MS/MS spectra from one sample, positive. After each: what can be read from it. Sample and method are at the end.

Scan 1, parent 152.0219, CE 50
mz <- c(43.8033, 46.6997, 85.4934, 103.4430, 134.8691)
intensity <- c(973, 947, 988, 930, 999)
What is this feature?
Composition C4H7KN3O+; not identified further. Another ion of the same compound would help confirm this. Some main peaks are unassigned, so the spectrum may be mixed. Retention 535 s.

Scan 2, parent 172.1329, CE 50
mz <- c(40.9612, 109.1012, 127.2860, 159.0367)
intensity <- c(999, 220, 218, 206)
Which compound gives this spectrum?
Composition C9H18NO2+; not identified further. Some main peaks are unassigned, so the spectrum may be mixed. The spectrum may be mixed. Retention 535 s.

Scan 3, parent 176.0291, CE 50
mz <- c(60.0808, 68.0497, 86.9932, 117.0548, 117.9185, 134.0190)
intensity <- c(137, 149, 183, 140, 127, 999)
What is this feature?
Precursor loses C2H2O to 134.0190. No confident formula. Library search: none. The spectrum may be mixed. Retention 536 s.

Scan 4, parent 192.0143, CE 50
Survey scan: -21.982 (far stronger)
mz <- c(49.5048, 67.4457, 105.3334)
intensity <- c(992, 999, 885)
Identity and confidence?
Composition C4H8KN3NaO2+; not identified further. Another ion of the same compound would help confirm this. Some main peaks are unassigned, so the spectrum may be mixed. Retention 536 s.

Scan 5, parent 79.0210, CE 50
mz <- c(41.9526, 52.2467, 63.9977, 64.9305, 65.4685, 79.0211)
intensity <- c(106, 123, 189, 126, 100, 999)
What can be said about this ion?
C2H7OS+; most likely C2H6OS as [M+H]+. No structure assigned. Retention 536 s.

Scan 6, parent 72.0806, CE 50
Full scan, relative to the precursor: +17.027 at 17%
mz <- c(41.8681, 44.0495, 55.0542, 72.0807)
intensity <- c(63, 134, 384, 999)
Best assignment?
C4H10N+; most likely C4H9N as [M+H]+. No structure assigned. Retention 536 s.
Peak assignments: 72.0807 = C4H10N+ precursor | 55.0542 = C4H7+ loss of NH3 | 44.0495 = C2H6N+ loss of C2H4
Chance of each structure: Pyrrolidine, C1CCNC1 as [M+H]+ 22% | 1-aminobutan-2-ol, CCC(O)CN as [M+H-H2O]+ 3% | other 75%

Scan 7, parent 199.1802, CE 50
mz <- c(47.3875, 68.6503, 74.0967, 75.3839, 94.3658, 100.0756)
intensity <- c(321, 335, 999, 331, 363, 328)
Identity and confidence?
C11H23N2O+; most likely C11H22N2O as [M+H]+. No structure assigned. Some main peaks are unassigned, so the spectrum may be mixed. Retention 537 s.

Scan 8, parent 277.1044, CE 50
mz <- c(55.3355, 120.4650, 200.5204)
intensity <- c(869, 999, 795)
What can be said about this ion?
Best ion formula, uncertain: C10H22KO6+. Another ion of the same compound would help confirm this. Some main peaks are unassigned, so the spectrum may be mixed. Retention 537 s.

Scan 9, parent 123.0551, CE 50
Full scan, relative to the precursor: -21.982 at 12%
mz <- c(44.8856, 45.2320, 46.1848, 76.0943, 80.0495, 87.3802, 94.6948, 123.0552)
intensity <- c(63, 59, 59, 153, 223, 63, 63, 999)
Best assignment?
Composition C6H7N2O+; not identified further. A better scan would help confirm this. Retention 537 s.

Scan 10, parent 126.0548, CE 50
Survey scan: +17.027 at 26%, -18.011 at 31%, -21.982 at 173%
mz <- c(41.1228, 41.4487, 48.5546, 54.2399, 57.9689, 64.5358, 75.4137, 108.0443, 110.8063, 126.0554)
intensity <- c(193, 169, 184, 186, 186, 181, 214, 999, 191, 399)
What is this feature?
Composition C6H8NO2+; not identified further. A better scan would help confirm this. Some main peaks are unassigned, so the spectrum may be mixed. Retention 537 s.

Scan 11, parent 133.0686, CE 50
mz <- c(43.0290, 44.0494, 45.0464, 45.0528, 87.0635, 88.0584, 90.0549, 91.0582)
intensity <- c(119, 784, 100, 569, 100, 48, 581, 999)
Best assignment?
Composition C5H10NO3+; not identified further. What was isolated is the M+1 isotope of that ion. The spectrum may be mixed. Retention 537 s.

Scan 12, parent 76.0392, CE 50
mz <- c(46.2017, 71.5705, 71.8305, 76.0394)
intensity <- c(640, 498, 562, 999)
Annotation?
Best ion formula, uncertain: C2H6NO2+. A better scan would help confirm this. Some main peaks are unassigned, so the spectrum may be mixed. Retention 538 s.

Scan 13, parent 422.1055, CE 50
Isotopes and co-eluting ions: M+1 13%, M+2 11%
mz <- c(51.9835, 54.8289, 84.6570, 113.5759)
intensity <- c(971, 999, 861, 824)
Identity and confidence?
Best ion formula, uncertain: C14H25KNO11+. Another ion of the same compound would help confirm this. Some main peaks are unassigned, so the spectrum may be mixed. Retention 538 s.

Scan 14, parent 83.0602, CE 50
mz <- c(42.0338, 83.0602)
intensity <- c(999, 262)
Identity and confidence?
Composition C4H7N2+; not identified further. A better scan would help confirm this. Retention 538 s.
Peak assignments: 83.0602 = C4H7N2+ precursor | 42.0338 = C2H4N+ loss of C2H3N

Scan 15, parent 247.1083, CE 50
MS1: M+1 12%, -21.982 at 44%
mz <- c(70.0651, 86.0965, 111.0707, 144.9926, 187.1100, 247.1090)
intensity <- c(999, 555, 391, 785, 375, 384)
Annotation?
C8H20N2NaO3S+; most likely C8H20N2O3S as [M+Na]+. No structure assigned. Another ion of the same compound would help confirm this. Retention 538 s.
Peak assignments: 247.1090 = C8H20N2NaO3S+ precursor | 144.9926 = C3H6NaO3S+ | 86.0965 = C5H12N+ | 70.0651 = C4H8N+

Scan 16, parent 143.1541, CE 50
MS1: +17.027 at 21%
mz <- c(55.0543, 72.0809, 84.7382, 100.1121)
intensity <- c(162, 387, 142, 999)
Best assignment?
Composition C8H19N2+; not identified further. Retention 538 s.
Peak assignments: 100.1121 = C6H14N+ loss of C2H5N | 72.0809 = C4H10N+ loss of C4H9N | 55.0543 = C4H7+ loss of C4H12N2

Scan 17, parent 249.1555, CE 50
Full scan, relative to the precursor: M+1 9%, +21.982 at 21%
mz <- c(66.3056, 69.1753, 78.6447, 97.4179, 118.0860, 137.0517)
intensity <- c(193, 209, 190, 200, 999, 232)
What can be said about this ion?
Best ion formula, uncertain: C9H21N4O4+. A better scan would help confirm this. Some main peaks are unassigned, so the spectrum may be mixed. Retention 539 s.

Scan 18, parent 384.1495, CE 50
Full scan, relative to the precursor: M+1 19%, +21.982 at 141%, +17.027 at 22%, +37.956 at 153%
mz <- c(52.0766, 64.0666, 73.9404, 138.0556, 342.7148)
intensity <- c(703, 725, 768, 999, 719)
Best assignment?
Best ion formula, uncertain: C14H26NO11+. Some main peaks are unassigned, so the spectrum may be mixed. Retention 539 s.

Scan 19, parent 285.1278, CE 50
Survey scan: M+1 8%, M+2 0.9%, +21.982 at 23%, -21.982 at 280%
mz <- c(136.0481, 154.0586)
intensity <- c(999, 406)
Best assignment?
Best ion formula, uncertain: C8H18N6NaO4+. Retention 539 s.
Peak assignments: 154.0586 = C4H9N3NaO2+ | 136.0481 = C4H7N3NaO+

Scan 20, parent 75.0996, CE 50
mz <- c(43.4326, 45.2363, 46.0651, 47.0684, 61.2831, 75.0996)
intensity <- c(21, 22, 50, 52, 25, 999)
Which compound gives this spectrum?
Composition C4H12N+; not identified further. What was isolated is the M+1 isotope of that ion. Retention 539 s.

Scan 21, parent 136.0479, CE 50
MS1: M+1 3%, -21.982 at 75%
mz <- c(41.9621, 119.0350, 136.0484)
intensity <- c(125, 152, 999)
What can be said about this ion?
Composition C4H7N3NaO+; not identified further. Another ion of the same compound would help confirm this. Retention 539 s.

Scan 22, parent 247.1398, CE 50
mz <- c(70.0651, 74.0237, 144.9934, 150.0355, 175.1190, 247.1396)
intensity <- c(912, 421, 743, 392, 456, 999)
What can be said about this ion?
Best ion formula, uncertain: C9H19N4O4+. A better scan would help confirm this. The spectrum may be mixed. Retention 539 s.
Peak assignments: 247.1396 = C9H19N4O4+ precursor | 175.1190 = C6H15N4O2+ loss of C3H4O2 | 74.0237 = C2H4NO2+ | 70.0651 = C4H8N+

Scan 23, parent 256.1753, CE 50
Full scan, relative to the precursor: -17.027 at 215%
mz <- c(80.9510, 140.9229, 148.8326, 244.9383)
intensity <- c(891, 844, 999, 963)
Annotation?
Best ion formula, uncertain: C10H26NO6+. Another ion of the same compound would help confirm this. Some main peaks are unassigned, so the spectrum may be mixed. Retention 539 s.

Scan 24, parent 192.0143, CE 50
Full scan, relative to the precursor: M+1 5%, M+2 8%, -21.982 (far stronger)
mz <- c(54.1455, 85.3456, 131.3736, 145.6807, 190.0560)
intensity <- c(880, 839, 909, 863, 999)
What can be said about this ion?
Composition C4H8KN3NaO2+; not identified further. Another ion of the same compound would help confirm this. Some main peaks are unassigned, so the spectrum may be mixed. Retention 540 s.

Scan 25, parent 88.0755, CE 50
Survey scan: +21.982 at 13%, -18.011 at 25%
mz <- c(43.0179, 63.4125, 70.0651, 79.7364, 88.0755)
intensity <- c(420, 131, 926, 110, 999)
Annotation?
C4H10NO+; most likely C4H9NO as [M+H]+. No structure assigned. Retention 540 s.
Peak assignments: 88.0755 = C4H10NO+ precursor | 70.0651 = C4H8N+ loss of H2O | 43.0179 = C2H3O+ loss of C2H7N
Chance of each structure for C4H9NO [M+H]+: Dimethylacetamide, CC(=O)N(C)C 24% | 3-aminobutan-2-one, CC(=O)C(C)N 7% | pyrrolidin-3-ol, OC1CCNC1 4% | 2-(1-Aziridinyl)ethanol, OCCN1CC1 3% | other 62%

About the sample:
MS platform: Thermo Orbitrap Exploris 240
Run type: pooled QC
Run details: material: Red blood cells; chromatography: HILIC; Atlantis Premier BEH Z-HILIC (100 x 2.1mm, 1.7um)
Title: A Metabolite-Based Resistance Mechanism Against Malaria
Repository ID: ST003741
